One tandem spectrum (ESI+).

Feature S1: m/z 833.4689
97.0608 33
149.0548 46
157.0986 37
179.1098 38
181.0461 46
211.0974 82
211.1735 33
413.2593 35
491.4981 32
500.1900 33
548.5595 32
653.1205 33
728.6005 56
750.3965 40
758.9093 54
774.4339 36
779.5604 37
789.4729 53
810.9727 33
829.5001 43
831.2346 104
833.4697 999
Losses from the precursor: CO2 to 789.4729. Eluted at 2.8 min.

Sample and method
Source: Homo sapiens
Mass spectrometer: maXis
Clinical group: healthy
Material: skin
Dataset: DrugMetabolism
Repository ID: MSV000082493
